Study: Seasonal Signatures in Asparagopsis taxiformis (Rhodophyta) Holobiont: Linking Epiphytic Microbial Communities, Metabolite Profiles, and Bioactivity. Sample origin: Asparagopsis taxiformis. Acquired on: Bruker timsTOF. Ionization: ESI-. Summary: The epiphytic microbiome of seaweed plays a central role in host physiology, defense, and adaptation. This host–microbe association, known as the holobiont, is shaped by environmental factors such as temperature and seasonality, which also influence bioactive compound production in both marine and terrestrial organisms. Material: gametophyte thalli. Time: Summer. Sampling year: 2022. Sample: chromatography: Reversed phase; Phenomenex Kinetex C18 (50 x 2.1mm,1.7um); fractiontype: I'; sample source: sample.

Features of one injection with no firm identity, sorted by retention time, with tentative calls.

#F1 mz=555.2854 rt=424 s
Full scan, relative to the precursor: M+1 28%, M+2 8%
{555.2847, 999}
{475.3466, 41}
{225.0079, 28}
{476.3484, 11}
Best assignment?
C25H47O11S-; most likely C25H48O11S as [M-H]-. No structure assigned.

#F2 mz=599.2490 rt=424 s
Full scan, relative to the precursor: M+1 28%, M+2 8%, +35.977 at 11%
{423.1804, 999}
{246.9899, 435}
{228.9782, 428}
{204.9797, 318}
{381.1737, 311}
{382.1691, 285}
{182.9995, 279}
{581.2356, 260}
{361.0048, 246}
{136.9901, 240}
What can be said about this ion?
No confident match or formula.

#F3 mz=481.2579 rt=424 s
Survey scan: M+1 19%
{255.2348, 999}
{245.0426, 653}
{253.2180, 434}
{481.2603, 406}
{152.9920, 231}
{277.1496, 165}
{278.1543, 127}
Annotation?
Composition C22H42O9P-; not identified further. A better scan would help confirm this.

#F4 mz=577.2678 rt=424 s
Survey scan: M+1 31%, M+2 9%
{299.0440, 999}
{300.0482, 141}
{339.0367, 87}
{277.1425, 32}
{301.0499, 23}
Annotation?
Tentatively the lipid SQMG 16:0 (C25H48O11S, [M+Na-2H]-). This ion alone may not settle the call. Estimated probability 0.67.
Peak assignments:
339.0367 C9H16NaO10S-
299.0440 C9H15O9S-

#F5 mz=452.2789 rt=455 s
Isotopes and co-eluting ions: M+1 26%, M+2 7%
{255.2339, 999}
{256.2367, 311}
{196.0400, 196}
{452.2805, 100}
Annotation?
Likely the lipid LPE 16:0 (C21H44NO7P, [M-H]-). Estimated probability 0.77.
Peak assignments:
452.2805 precursor
255.2339 C16H31O2- (loss of C5H12NO5P)

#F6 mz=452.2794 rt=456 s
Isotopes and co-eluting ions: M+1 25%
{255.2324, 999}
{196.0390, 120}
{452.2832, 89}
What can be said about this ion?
Tentatively the lipid LPE 16:0 (C21H44NO7P, [M-H]-). Estimated probability 0.57.
Peak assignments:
452.2832 precursor
255.2324 C16H31O2- (loss of C5H12NO5P)
196.0390 C5H11NO5P-

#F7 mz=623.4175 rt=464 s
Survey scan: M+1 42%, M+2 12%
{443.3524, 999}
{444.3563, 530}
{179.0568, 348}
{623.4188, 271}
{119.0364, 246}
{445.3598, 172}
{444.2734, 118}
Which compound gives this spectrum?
Precursor loses C6H12O6 to 443.3524.

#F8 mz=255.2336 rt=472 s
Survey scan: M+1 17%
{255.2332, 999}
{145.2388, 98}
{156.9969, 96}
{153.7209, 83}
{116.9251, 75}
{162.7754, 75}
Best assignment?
Composition C16H31O2-; not identified further. Possibly formed in the source.

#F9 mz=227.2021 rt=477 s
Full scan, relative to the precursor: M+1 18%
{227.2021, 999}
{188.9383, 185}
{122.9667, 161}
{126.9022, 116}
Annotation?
Best ion formula, uncertain: C14H27O2-.

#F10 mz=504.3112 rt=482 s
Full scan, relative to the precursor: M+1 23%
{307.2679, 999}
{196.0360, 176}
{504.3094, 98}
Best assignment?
Composition C25H47NO7P-; not identified further. A better scan would help confirm this.

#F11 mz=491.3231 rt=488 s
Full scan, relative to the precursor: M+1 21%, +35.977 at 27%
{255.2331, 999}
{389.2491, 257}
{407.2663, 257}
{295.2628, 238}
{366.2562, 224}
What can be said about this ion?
Best ion formula, uncertain: C25H47O9-. Estimated probability 0.83.
Peak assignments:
407.2663 C20H39O8- (loss of C5H8O)
255.2331 C16H31O2-

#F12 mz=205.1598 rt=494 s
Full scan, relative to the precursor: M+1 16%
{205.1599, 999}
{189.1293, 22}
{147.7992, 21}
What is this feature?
C14H21O-; most likely C14H22O as [M-H]-. No structure assigned. A better scan would help confirm this. Estimated probability 0.86.
Peak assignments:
205.1599 precursor
189.1293 C13H17O- (loss of CH4)
Ranked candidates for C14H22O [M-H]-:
2,4-di-tert-Butylphenol, CC(C)(C)c1ccc(O)c(C(C)(C)C)c1: 0.39
2,6-Di-tert-butylphenol, CC(C)(C)c1cccc(C(C)(C)C)c1O: 0.22
2,5-Di-tert-butylphenol, CC(C)(C)c1ccc(C(C)(C)C)c(O)c1: 0.13
not listed: 0.26

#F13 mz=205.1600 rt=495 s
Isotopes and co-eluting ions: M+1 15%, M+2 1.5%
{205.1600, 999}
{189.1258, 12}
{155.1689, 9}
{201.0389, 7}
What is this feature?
C14H21O-; most likely C14H22O as [M-H]-. No structure assigned.

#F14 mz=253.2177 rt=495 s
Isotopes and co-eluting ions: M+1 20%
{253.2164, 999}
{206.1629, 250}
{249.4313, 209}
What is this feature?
Composition C16H29O2-; not identified further. A better scan would help confirm this.

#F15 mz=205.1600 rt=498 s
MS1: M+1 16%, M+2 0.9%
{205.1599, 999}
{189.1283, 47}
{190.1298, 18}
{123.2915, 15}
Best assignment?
[M-H]- of C14H22O; best candidate, uncertain: 2,4-di-tert-Butylphenol, CC(C)(C)c1ccc(O)c(C(C)(C)C)c1. Class: Benzene and substituted derivatives. Estimated probability 0.54.
Peak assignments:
205.1599 precursor
189.1283 C13H17O- (loss of CH4)
Ranked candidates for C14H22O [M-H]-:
2,4-di-tert-Butylphenol, CC(C)(C)c1ccc(O)c(C(C)(C)C)c1: 0.54
2,6-Di-tert-butylphenol, CC(C)(C)c1cccc(C(C)(C)C)c1O: 0.09
2,5-Di-tert-butylphenol, CC(C)(C)c1ccc(C(C)(C)C)c(O)c1: 0.06
not listed: 0.31
